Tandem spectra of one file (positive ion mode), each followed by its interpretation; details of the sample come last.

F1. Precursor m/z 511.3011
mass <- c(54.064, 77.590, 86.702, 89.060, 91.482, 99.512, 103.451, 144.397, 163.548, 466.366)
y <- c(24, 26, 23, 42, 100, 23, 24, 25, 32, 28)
Tentative composition C26H43N2O8+. Some main peaks are unassigned, so the spectrum may be mixed. CE 35.

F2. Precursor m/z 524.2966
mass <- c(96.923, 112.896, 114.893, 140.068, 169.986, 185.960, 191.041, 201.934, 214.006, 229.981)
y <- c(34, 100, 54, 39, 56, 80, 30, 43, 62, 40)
No confident formula. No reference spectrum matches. CE 35.

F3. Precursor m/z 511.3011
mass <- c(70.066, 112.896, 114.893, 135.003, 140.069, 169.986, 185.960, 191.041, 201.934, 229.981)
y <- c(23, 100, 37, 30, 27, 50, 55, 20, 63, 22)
No confident formula. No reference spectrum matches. CE 35.

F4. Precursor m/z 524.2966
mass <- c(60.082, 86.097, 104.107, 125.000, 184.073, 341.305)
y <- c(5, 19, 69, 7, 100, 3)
Tentatively the lipid PC 16:1;O (C24H46NO9P, [M+H]+). This scan alone may not settle the call. CE 35.
Peaks: 86.097 C5H12N+; 104.107 C5H14NO+; 125.000 C2H6O4P+; 184.073 C5H15NO4P+

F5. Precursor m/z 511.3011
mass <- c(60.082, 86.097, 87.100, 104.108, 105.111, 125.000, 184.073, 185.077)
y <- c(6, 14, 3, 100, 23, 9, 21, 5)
Ranked ion formulas (unconfirmed): C26H43N2O8+ (score 0.09, explains 47%). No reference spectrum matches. CE 35.

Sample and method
Sample origin: Homo sapiens
Instrument: Thermo LTQ XL
Material: lung tissue
Sample metadata: chromatography: Reversed phase; ACQUITY UPLC BEH C18 (50 x 2.1mm,1.7um)
Dataset: Tissue Lipidomic Profiling for Detection of Non-Small Cell Lung Cancer
